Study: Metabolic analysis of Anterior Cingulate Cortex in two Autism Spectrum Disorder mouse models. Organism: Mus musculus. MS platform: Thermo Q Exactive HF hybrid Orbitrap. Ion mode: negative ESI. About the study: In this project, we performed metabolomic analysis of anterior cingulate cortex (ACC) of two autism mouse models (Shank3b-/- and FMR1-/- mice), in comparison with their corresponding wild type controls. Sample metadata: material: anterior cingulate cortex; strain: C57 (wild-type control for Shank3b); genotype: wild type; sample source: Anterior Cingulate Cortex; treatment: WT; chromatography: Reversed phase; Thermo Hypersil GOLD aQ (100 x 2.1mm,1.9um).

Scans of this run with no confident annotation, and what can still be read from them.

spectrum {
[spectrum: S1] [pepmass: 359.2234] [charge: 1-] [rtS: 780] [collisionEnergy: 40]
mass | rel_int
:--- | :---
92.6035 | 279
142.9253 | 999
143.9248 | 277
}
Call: Ion formula probably C22H31O4-. This scan alone may not settle the call. Some main peaks are unassigned, so the spectrum may be mixed.

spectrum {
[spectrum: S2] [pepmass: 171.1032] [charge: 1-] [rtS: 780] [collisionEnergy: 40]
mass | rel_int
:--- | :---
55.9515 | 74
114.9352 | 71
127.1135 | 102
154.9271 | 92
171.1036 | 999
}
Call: The ion is C9H15O3-. The spectrum may be mixed.

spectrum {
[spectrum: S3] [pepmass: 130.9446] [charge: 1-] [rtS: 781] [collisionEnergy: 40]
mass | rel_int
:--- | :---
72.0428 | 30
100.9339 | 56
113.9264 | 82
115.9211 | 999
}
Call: Reads as inorganic or metal-containing ion.

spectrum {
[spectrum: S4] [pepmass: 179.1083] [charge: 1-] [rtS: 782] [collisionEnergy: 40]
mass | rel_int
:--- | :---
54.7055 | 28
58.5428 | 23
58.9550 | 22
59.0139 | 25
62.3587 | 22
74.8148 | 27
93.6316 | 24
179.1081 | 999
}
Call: Ion formula probably C11H15O2-. This scan alone may not settle the call.

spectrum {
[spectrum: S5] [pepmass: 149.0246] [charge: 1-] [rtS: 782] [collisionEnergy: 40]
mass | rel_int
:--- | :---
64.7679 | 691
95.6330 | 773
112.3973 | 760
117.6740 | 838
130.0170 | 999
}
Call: Ion formula probably C8H5O3-. This scan alone may not settle the call. Some main peaks are unassigned, so the spectrum may be mixed.

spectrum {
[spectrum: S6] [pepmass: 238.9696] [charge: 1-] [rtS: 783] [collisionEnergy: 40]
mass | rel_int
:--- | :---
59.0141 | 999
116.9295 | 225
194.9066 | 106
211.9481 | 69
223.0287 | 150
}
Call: Ranked ion formulas (unconfirmed): C6H7O6S2- (score 0.13, explains 41%).

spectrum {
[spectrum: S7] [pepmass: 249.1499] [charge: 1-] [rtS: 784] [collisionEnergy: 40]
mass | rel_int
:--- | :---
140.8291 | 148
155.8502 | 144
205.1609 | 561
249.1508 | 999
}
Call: Ion formula probably C15H21O3-.
Ranked candidates for C15H22O3 [M-H]-: 0.17 3,5-Di-Tert-Butyl-4-Hydroxybenzoic Acid, CC(C)(C)c1cc(C(=O)O)cc(C(C)(C)C)c1O; 0.83 not listed
Peaks: m/z 205.1609 C14H21O- (CO2 lost); m/z 249.1508 precursor

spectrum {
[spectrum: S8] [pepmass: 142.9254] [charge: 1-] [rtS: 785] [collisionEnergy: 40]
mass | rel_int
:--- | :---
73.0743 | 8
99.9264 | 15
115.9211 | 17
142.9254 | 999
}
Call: Ion C3BrN2-, likely [M-H]- of C3HBrN2; structure open.

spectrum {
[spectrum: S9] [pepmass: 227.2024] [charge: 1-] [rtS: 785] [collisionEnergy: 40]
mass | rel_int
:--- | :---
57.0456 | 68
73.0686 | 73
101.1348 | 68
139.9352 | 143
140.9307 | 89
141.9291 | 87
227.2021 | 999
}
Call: Ion formula probably C14H27O2-.

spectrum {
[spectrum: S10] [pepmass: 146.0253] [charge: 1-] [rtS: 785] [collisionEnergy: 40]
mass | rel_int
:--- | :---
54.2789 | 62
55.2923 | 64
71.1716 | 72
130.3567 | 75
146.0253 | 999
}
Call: Ion formula probably C8H4NO2-. This scan alone may not settle the call.

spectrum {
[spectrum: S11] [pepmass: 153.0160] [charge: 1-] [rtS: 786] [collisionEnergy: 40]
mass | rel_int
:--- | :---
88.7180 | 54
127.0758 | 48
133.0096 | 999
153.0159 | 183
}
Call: Ion C8H3F2O-, likely [M-H]- of C8H4F2O; structure open. This scan alone may not settle the call.

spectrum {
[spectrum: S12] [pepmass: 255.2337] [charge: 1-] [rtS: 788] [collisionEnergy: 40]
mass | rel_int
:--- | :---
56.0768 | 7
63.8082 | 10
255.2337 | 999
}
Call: Ion formula probably C16H31O2-. This scan alone may not settle the call.

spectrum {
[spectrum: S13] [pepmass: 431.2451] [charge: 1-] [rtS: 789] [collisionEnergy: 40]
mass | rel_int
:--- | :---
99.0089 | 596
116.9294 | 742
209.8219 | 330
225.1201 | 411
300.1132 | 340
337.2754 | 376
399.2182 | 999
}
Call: Ion formula probably C25H35O6-. Some main peaks are unassigned, so the spectrum may be mixed.

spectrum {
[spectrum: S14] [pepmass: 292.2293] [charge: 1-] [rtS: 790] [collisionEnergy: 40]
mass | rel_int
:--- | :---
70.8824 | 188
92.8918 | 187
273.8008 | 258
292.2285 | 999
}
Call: Ion formula probably C18H30NO2-. This scan alone may not settle the call.

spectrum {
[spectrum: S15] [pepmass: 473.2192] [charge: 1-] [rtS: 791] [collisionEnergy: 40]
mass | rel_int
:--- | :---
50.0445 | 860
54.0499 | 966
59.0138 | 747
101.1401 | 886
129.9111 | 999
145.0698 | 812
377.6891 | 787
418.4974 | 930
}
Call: Ion formula probably C26H33O8-. Some main peaks are unassigned, so the spectrum may be mixed.

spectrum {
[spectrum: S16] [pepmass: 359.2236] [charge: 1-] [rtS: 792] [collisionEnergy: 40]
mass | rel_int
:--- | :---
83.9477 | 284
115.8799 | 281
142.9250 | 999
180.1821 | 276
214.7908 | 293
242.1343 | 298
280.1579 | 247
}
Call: Ion formula probably C22H31O4-. Some main peaks are unassigned, so the spectrum may be mixed.

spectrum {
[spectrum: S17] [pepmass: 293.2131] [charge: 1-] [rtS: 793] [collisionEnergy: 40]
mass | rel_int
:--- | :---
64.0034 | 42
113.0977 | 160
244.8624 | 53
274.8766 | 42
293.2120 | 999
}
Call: Ion C18H29O3-, likely [M-H]- of C18H30O3; structure open.
Peaks: m/z 113.0977 C7H13O- (C11H16O2 lost); m/z 293.2120 precursor

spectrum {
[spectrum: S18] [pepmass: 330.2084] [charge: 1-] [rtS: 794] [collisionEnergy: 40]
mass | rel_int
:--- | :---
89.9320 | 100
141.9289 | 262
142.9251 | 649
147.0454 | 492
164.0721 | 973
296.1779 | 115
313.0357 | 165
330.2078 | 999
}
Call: Tentatively the lipid FA 11:1 amide of phenylalanine (C20H29NO3, [M-H]-).
Peaks: m/z 147.0454 C9H7O2- (C11H21NO lost); m/z 164.0721 C9H10NO2- (C11H18O lost); m/z 330.2078 precursor

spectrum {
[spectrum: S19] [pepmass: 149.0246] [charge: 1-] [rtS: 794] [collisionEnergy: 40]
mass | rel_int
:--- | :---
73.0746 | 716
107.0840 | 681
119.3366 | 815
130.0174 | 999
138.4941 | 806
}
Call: Ion formula probably C8H5O3-. Some main peaks are unassigned, so the spectrum may be mixed.

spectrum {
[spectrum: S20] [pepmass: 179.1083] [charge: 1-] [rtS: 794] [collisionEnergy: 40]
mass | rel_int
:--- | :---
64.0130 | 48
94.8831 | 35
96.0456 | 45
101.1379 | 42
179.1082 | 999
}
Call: Ion formula probably C11H15O2-.

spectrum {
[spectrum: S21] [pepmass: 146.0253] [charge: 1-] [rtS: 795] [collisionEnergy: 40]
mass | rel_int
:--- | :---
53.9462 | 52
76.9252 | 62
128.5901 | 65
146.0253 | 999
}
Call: Ion formula probably C8H4NO2-. This scan alone may not settle the call.

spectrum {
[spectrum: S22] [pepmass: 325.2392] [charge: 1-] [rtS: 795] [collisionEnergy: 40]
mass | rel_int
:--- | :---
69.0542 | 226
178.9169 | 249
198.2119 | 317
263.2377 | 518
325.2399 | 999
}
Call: Ion formula probably C19H33O4-.

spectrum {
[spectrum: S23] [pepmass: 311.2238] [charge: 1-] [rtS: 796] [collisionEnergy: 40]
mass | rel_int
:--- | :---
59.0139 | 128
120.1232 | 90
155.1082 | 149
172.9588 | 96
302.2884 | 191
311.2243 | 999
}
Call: Ion formula probably C18H31O4-.

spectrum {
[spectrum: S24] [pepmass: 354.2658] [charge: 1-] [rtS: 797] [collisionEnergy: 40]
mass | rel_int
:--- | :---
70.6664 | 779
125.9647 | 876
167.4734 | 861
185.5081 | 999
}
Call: Ion formula probably C20H36NO4-. This scan alone may not settle the call. Some main peaks are unassigned, so the spectrum may be mixed.

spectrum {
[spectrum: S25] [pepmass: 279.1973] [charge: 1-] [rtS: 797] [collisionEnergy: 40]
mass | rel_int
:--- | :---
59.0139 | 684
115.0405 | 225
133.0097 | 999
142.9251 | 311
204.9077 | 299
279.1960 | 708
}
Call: Ion formula probably C17H27O3-. This scan alone may not settle the call. The spectrum may be mixed.

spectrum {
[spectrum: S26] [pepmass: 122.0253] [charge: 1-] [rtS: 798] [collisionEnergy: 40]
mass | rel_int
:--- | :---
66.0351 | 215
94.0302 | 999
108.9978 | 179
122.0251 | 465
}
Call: Ion C6H4NO2-, likely [M-H]- of C6H5NO2; structure open.
Peaks: m/z 66.0351 C4H4N- (C2O2 lost); m/z 94.0302 C5H4NO- (CO lost); m/z 122.0251 precursor

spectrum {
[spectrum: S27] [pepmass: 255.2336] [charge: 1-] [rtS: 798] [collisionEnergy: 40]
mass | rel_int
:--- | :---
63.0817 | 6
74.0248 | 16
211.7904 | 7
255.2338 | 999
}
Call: The ion is C16H31O2-.

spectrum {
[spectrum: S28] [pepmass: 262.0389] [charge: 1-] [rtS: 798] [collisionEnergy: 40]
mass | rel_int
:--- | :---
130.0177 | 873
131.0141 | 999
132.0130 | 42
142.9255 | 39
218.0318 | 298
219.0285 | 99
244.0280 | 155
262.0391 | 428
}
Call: Reads as metal adduct ion.

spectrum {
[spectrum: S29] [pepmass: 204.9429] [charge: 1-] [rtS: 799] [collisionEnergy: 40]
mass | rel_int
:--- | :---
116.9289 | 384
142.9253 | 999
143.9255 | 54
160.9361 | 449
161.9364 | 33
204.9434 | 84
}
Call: Reads as inorganic or metal-containing ion.
